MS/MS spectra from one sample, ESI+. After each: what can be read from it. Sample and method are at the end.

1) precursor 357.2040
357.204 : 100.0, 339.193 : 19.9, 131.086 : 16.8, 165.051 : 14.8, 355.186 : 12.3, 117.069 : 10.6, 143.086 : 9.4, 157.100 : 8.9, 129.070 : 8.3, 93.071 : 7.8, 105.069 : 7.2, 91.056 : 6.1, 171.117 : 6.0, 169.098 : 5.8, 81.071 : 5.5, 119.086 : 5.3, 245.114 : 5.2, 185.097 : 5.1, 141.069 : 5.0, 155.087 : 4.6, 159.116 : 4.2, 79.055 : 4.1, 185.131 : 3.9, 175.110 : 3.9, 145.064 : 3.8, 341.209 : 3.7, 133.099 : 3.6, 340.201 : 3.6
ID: Ion C20H30NaO4+, likely [M+Na]+ of C20H30O4; structure open. Eluted at 379 s.
Assigned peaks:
79.055 C6H7+
81.071 C6H9+
119.086 C9H11+
129.070 C10H9+
131.086 C10H11+
141.069 C11H9+
143.086 C11H11+
159.116 C12H15+
165.051 C7H10NaO3+
171.117 C13H15+
175.110 C10H16NaO+
339.193 C20H28NaO3+ (H2O lost)
340.201 C20H29NaO3+•
357.204 C20H30NaO4+ precursor

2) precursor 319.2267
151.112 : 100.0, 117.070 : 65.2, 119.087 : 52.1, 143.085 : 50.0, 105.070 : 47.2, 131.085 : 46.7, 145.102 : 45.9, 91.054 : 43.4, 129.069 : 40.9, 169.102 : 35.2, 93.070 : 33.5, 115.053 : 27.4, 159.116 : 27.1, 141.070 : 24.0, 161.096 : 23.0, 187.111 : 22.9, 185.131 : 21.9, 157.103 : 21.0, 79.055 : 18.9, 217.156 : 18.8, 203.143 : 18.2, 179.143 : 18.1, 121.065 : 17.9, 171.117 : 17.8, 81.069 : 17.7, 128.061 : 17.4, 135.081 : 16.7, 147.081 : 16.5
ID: Likely the lipid FA 20:5;O (C20H30O3, [M+H]+). Eluted at 430 s.
Assigned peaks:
79.055 C6H7+
81.069 C6H9+
91.054 C7H7+
93.070 C7H9+
105.070 C8H9+
115.053 C9H7+
117.070 C9H9+
119.087 C9H11+
121.065 C8H9O+
128.061 C10H8+•
129.069 C10H9+
131.085 C10H11+
135.081 C9H11O+
141.070 C11H9+
143.085 C11H11+
145.102 C11H13+
147.081 C10H11O+
151.112 C10H15O+
159.116 C12H15+
161.096 C11H13O+
169.102 C13H13+
171.117 C13H15+
179.143 C12H19O+
203.143 C14H19O+

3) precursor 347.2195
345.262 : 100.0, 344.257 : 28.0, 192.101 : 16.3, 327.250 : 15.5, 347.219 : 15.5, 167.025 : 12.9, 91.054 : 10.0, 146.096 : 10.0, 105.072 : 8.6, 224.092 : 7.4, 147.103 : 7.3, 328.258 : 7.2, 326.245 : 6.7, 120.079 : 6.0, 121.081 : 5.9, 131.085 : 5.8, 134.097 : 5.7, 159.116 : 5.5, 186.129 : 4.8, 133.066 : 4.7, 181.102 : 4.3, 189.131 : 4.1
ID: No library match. Formula: undetermined. Fragments with one fitting formula: 146.096 C10H12N+, 134.097 C9H12N+, 91.054 C7H7+. Eluted at 419 s.

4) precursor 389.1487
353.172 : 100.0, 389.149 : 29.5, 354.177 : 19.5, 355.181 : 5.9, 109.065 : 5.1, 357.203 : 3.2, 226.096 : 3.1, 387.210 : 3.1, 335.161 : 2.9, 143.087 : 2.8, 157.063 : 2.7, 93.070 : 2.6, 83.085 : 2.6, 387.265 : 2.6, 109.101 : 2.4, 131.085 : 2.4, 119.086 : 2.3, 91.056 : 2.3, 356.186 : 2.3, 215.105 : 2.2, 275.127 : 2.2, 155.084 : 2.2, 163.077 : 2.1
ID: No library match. Formula: undetermined. Mass differences fit HCl to 353.172. Fragments with one fitting formula: 109.065 C7H9O+. Eluted at 391 s.

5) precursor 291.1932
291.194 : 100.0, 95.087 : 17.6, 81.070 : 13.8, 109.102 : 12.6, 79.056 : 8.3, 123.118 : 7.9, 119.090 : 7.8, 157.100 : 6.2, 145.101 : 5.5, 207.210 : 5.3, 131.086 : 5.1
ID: Ion formula probably C16H28NaO3+. This scan alone may not settle the call. Eluted at 402 s.
Chance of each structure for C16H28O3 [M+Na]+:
0.12 COC(C)(C)CCCC(C)CC=CC(C)=CC(=O)O
0.04 NP45, CC1(C)CCCC2(C)C1CCC(C)(O)C2CC(=O)O
0.84 other
Assigned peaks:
81.070 C6H9+
95.087 C7H11+
109.102 C8H13+
123.118 C9H15+
131.086 C10H11+
145.101 C11H13+
207.210 C15H27+ (CHNaO3 lost)
291.194 C16H28NaO3+ precursor

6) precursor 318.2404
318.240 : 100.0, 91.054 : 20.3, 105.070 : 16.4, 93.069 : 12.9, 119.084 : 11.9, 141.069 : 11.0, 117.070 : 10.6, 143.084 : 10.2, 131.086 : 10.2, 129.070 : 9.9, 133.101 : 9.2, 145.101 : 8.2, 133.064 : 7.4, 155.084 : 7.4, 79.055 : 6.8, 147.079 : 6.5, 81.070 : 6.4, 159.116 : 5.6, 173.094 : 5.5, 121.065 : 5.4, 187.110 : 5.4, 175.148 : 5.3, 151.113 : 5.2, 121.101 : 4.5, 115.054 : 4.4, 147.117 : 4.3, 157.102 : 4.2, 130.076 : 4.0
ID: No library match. Formula: undetermined. Fragments with one fitting formula: 159.116 C12H15+, 151.113 C10H15O+, 133.101 C10H13+, 121.101 C9H13+, 117.070 C9H9+, 115.054 C9H7+, 105.070 C8H9+, 93.069 C7H9+, 91.054 C7H7+, 81.070 C6H9+. Commonly read as 91.054 (benzyl or tropylium), though other structures fit. Eluted at 418 s.

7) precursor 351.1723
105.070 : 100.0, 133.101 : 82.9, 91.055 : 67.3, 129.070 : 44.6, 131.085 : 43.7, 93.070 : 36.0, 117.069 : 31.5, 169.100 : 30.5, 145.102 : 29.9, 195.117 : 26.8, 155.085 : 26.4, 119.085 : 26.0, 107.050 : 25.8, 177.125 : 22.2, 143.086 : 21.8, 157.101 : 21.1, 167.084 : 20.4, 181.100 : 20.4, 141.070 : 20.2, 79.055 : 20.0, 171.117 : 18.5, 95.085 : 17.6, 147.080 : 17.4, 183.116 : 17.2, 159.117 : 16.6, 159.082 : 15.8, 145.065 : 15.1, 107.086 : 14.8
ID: Ion formula probably C20H28ClO3+. Eluted at 383 s.
Assigned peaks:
79.055 C6H7+
91.055 C7H7+
93.070 C7H9+
95.085 C7H11+
105.070 C8H9+
107.050 C7H7O+
107.086 C8H11+
117.069 C9H9+
119.085 C9H11+
129.070 C10H9+
131.085 C10H11+
133.101 C10H13+
141.070 C11H9+
143.086 C11H11+
145.065 C10H9O+
145.102 C11H13+
147.080 C10H11O+
155.085 C12H11+
157.101 C12H13+
159.117 C12H15+
167.084 C7H16ClO2+
171.117 C13H15+
181.100 C8H18ClO2+

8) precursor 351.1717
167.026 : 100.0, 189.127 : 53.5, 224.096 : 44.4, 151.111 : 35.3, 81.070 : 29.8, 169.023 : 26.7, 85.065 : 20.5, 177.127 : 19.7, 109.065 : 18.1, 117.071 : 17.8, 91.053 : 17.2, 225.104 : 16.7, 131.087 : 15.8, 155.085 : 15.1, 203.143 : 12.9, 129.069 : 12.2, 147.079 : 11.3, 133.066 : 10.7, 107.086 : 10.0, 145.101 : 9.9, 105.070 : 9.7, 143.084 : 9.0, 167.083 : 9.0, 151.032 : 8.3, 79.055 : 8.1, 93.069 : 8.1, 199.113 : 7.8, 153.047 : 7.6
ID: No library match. Formula: undetermined. Fragments with one fitting formula: 145.101 C11H13+, 117.071 C9H9+, 109.065 C7H9O+, 107.086 C8H11+, 105.070 C8H9+, 85.065 C5H9O+, 81.070 C6H9+. Eluted at 419 s.

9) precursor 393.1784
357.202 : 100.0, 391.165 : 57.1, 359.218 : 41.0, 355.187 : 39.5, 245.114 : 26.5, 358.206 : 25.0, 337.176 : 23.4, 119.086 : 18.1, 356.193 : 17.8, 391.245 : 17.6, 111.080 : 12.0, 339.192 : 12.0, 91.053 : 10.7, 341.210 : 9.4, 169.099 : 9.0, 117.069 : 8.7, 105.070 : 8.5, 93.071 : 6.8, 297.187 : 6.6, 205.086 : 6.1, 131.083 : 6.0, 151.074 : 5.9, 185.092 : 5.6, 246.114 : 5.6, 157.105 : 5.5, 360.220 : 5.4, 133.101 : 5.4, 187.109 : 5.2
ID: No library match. Formula: undetermined. Mass differences fit HCl to 357.202. Fragments with one fitting formula: 133.101 C10H13+, 119.086 C9H11+, 105.070 C8H9+. Eluted at 386 s.

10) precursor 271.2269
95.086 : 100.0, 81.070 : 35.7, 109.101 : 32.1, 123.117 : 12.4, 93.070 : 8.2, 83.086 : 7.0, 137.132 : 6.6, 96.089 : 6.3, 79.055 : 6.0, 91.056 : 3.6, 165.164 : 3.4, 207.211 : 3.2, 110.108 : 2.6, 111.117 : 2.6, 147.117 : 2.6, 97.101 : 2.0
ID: Ion C16H31O3+, likely [M+H]+ of C16H30O3; structure open. Eluted at 397 s.
Assigned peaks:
79.055 C6H7+
81.070 C6H9+
83.086 C6H11+
93.070 C7H9+
95.086 C7H11+
109.101 C8H13+
123.117 C9H15+

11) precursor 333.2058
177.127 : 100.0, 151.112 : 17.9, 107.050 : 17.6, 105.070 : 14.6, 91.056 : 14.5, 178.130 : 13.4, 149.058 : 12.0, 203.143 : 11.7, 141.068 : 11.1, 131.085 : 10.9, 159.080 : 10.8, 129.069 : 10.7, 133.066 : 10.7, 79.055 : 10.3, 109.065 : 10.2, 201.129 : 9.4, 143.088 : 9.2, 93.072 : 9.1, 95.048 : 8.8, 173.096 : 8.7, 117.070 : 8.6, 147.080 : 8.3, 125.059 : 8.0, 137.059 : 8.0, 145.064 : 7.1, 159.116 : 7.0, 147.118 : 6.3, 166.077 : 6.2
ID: Ion C20H29O4+, likely [M+H]+ of C20H28O4; structure open. Eluted at 414 s.
Assigned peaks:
79.055 C6H7+
105.070 C8H9+
107.050 C7H7O+
109.065 C7H9O+
117.070 C9H9+
125.059 C7H9O2+
129.069 C10H9+
131.085 C10H11+
133.066 C9H9O+
137.059 C8H9O2+
145.064 C10H9O+
147.080 C10H11O+
151.112 C10H15O+
159.080 C11H11O+
173.096 C12H13O+
177.127 C12H17O+
203.143 C14H19O+

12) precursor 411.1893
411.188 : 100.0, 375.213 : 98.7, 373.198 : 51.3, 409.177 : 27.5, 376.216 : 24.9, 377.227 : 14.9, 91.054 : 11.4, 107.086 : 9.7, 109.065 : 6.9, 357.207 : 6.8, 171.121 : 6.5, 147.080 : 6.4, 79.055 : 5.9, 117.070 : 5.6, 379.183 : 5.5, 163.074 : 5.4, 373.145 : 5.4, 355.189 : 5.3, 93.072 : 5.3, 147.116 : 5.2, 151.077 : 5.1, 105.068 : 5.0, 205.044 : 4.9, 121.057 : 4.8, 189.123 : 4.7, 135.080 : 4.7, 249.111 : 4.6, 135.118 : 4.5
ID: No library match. Formula: undetermined. Mass differences fit HCl to 375.213. Fragments with one fitting formula: 117.070 C9H9+, 109.065 C7H9O+, 107.086 C8H11+, 91.054 C7H7+, 79.055 C6H7+. Eluted at 379 s.

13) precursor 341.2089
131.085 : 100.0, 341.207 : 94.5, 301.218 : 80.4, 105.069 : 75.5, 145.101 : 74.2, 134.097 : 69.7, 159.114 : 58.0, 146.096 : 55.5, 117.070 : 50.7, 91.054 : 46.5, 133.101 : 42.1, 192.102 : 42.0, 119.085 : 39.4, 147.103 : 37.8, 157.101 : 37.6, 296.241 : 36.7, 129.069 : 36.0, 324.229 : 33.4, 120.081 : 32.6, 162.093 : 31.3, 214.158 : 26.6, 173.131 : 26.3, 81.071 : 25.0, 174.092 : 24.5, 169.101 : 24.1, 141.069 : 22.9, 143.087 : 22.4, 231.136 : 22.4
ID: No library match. Formula: undetermined. Fragments with one fitting formula: 169.101 C13H13+, 146.096 C10H12N+, 145.101 C11H13+, 134.097 C9H12N+, 133.101 C10H13+, 131.085 C10H11+, 129.069 C10H9+, 120.081 C8H10N+, 117.070 C9H9+, 105.069 C8H9+, 91.054 C7H7+. Commonly read as 120.081 (phenylalanine immonium), 91.054 (benzyl or tropylium), though other structures fit. Eluted at 407 s.

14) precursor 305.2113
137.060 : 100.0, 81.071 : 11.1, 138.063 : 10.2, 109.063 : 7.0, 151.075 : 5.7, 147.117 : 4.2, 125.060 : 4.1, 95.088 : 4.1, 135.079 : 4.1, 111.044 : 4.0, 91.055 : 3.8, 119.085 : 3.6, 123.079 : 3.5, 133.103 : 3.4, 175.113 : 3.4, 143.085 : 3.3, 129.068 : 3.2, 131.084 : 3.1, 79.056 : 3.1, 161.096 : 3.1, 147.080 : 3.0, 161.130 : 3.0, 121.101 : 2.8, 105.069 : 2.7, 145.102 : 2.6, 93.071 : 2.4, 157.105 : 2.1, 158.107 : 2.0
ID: Ion C19H29O3+, likely [M+H]+ of C19H28O3; structure open. Eluted at 384 s.
Chance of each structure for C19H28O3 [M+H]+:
0.13 [8]-Shogaol, CCCCCCCC=CC(=O)CCc1ccc(O)c(OC)c1
0.87 other
Assigned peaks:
81.071 C6H9+
111.044 C6H7O2+
125.060 C7H9O2+
137.060 C8H9O2+
147.117 C11H15+
151.075 C9H11O2+

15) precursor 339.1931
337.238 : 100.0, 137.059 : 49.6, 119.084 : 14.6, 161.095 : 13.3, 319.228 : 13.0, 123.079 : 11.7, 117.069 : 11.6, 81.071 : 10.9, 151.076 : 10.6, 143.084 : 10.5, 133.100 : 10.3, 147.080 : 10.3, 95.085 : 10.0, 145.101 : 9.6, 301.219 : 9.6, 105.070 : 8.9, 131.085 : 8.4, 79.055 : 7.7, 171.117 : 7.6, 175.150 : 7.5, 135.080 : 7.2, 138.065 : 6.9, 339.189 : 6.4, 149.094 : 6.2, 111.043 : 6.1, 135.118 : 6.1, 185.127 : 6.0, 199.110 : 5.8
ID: Ion C20H28NaO3+, likely [M+Na]+ of C20H28O3; structure open. Eluted at 389 s.

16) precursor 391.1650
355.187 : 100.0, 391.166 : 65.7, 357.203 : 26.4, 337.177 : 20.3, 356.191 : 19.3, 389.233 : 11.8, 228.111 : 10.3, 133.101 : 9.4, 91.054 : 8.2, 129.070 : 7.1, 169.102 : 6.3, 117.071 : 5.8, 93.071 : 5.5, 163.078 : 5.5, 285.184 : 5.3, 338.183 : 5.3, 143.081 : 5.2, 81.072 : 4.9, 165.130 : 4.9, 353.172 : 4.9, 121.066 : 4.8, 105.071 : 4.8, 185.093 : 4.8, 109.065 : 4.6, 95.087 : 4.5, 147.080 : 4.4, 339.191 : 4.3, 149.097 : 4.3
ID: Ion formula probably C20H29ClNaO4+. Eluted at 381 s.
Assigned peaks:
91.054 C7H7+
93.071 C7H9+
109.065 C7H9O+
117.071 C9H9+
129.070 C10H9+
133.101 C10H13+
147.080 C10H11O+
149.097 C10H13O+
169.102 C13H13+
185.093 C11H14NaO+
228.111 C13H17NaO2+•
285.184 C17H26NaO2+
355.187 C20H28NaO4+ (HCl lost)
391.166 C20H29ClNaO4+ precursor

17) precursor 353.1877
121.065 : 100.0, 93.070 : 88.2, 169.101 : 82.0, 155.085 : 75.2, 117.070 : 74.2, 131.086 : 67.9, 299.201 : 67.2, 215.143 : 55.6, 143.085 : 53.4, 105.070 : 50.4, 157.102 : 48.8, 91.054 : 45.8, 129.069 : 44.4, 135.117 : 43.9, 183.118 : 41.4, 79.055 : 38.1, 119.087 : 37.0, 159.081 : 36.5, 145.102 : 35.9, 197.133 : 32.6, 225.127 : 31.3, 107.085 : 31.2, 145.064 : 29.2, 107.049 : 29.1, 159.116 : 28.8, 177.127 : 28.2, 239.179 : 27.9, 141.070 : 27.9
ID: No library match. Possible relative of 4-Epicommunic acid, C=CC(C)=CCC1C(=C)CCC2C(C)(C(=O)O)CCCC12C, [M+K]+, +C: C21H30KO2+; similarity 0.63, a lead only. Formula: undetermined. Fragments with one fitting formula: 169.101 C13H13+, 159.116 C12H15+, 157.102 C12H13+, 143.085 C11H11+, 141.070 C11H9+, 135.117 C10H15+, 131.086 C10H11+, 117.070 C9H9+, 107.085 C8H11+, 107.049 C7H7O+, 105.070 C8H9+, 93.070 C7H9+, 91.054 C7H7+, 79.055 C6H7+. Commonly read as 91.054 (benzyl or tropylium), though other structures fit. Eluted at 403 s.

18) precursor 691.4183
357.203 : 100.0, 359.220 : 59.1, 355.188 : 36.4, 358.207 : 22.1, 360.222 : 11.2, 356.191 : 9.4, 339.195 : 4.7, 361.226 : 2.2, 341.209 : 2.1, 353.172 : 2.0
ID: Ion formula probably C40H60NaO8+. Eluted at 375 s.
Assigned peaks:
355.188 C20H28NaO4+
357.203 C20H30NaO4+
359.220 C20H32NaO4+

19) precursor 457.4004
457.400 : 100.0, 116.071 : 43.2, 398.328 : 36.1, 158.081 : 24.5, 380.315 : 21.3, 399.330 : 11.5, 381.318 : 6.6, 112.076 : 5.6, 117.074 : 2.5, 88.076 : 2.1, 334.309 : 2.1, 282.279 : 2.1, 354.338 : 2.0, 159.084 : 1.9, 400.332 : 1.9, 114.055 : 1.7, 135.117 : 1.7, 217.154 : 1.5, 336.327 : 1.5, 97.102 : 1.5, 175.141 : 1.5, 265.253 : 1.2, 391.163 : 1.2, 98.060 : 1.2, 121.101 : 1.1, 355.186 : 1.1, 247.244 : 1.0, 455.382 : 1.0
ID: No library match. Candidate ion formulas, none certain: C26H53N2O4+, score 0.49. Mass differences fit C3H9N to 398.328. Fragments with one fitting formula: 116.071 C5H10NO2+, 112.076 C6H10NO+. Eluted at 382 s.

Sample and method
Organism or sample type: Gracilaria
Mass spectrometer: maXis
Preparation in this study: 50% methanol/water extracts of dried seaweed; LC-MS/MS on a Bruker maXis qTOF.
Extract: 50% methanol/water
Material: seaweed thallus
Study: Macroalgae samples from Kona, HI
